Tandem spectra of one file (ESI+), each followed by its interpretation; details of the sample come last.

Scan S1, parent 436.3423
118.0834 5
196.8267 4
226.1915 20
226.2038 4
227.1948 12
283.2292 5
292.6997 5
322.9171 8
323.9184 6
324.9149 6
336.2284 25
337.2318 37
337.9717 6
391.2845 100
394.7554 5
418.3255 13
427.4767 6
Tentative composition C26H46NO4+. This scan alone may not settle the call. Confidence 0.68. RT = 23 s.
Possible structures for C26H42O4 [M+NH4]+ (probability): Maxacalcitol, C=C1C(=CC=C2CCCC3(C)C2CCC3C(C)OCCC(C)(C)O)CC(O)CC1O, p=0.28; none of these, p=0.72
Peak assignments: 391.2845 = C24H39O4+ (C2H7N lost); 336.2284 = C20H32O4+•

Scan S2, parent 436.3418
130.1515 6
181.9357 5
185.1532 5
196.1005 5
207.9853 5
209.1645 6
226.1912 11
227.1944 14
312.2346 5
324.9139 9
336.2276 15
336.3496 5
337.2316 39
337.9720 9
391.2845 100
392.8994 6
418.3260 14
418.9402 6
Tentative composition C26H46NO4+. This scan alone may not settle the call. Confidence 0.68. RT = 57 s.
Possible structures for C26H42O4 [M+NH4]+ (probability): Maxacalcitol, C=C1C(=CC=C2CCCC3(C)C2CCC3C(C)OCCC(C)(C)O)CC(O)CC1O, p=0.28; none of these, p=0.72
Peak assignments: 391.2845 = C24H39O4+ (C2H7N lost); 336.2276 = C20H32O4+•; 185.1532 = C11H21O2+

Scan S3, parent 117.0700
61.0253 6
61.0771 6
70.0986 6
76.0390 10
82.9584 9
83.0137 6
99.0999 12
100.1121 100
Unknown. RT = 62 s

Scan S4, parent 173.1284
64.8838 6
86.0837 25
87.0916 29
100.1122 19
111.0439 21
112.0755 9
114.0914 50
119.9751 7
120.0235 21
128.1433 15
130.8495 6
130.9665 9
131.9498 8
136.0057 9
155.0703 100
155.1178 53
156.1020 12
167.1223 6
Likely formula C8H16N2O2 ([M+H]+, ion C8H17N2O2+). Confidence 0.82. RT = 113 s.
Peak assignments: 156.1020 = C8H14NO2+ (NH3 lost); 155.1178 = C8H15N2O+ (H2O lost); 114.0914 = C6H12NO+ (C2H5NO lost); 112.0755 = C6H10NO+ (C2H7NO lost); 100.1122 = C6H14N+ (C2H3NO2 lost); 87.0916 = C4H11N2+ (C4H6O2 lost)

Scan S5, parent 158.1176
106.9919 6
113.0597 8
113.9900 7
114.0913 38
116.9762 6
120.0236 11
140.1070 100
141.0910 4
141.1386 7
Likely formula C8H15NO2 ([M+H]+, ion C8H16NO2+). Confidence 0.88. RT = 123 s.
Peak assignments: 141.0910 = C8H13O2+ (NH3 lost); 140.1070 = C8H14NO+ (H2O lost); 114.0913 = C6H12NO+ (C2H4O lost); 113.0597 = C6H9O2+ (C2H7N lost)

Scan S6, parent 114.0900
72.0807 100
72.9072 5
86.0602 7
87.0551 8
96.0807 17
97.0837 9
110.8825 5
Neutral losses: H2O to 96.0807, C2H2O to 72.0807. Fragments with one fitting formula: 96.0807 C6H10N+, 86.0602 C4H8NO+, 72.0807 C4H10N+. RT = 125 s

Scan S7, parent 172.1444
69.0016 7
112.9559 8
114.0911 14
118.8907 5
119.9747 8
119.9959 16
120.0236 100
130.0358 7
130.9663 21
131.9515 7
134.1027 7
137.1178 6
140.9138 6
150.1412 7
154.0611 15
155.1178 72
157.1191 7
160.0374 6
Tentative composition C8H18N3O+. The call may need more than this one scan. Much of the strong signal is not assigned to this ion. RT = 129 s

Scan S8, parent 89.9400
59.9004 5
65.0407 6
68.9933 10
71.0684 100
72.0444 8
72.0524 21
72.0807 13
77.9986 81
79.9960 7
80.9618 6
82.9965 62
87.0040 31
Unassigned. RT = 134 s

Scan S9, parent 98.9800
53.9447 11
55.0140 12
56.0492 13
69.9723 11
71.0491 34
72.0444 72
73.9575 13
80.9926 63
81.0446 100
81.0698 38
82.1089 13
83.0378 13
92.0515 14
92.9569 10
Unassigned. RT = 136 s

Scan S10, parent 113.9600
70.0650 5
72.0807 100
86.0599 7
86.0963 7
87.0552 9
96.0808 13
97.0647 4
Unassigned. RT = 142 s

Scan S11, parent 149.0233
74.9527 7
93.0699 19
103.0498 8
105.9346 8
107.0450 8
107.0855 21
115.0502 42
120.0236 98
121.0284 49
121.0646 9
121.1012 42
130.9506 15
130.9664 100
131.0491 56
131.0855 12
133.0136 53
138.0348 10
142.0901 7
Tentative composition C8H5O3+. The call may need more than this one scan. Much of the strong signal is not assigned to this ion. RT = 144 s

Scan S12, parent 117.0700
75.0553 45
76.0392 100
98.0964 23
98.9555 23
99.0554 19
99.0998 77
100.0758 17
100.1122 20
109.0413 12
No confident match or formula. RT = 147 s

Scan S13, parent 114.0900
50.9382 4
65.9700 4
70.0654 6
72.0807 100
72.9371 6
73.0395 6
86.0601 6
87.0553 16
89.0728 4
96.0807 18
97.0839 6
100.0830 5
Neutral losses: H2O to 96.0807, C2H2O to 72.0807. Fragments with one fitting formula: 96.0807 C6H10N+, 86.0601 C4H8NO+, 72.0807 C4H10N+, 70.0654 C4H8N+. RT = 157 s

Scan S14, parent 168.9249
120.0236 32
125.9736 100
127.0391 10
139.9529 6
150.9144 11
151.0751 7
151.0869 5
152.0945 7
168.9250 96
Likely iron adduct ion: FeCH5O4S+. This scan alone may not settle the call. Confidence 0.63. RT = 158 s

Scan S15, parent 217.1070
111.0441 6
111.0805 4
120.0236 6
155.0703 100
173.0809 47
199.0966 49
Tentative composition C10H17O5+. The call may need more than this one scan. Confidence 0.80. RT = 168 s.
Possible structures (probability): bis(2-hydroxyethyl) hexanedioate, O=C(CCCCC(=O)OCCO)OCCO as [M+H-H2O]+, p=0.10; Lactone G (AA-DEG), O=C1CCCCC(=O)OCCOCCO1 as [M+H]+, p=0.10; 6-[2-(2-hydroxyethoxy)ethoxy]-6-oxohexanoic acid, O=C(O)CCCCC(=O)OCCOCCO as [M+H-H2O]+, p=0.07; none of these, p=0.73
Peak assignments: 199.0966 = C10H15O4+ (H2O lost); 173.0809 = C8H13O4+ (C2H4O lost); 155.0703 = C8H11O3+ (C2H6O2 lost); 111.0805 = C7H11O+; 111.0441 = C6H7O2+

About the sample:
Source given for the study: environmental samples
MS platform: LTQ Orbitrap Velos Pro
Study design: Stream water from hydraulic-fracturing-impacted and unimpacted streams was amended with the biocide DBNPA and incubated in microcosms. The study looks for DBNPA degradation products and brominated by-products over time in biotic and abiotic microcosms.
Material: stream water
Microcosm type: abiotic
Setting: Laurel stream
Health: hydraulic fracturing impacted
Time: day 21
Treatment: DBNPA biocide
Study: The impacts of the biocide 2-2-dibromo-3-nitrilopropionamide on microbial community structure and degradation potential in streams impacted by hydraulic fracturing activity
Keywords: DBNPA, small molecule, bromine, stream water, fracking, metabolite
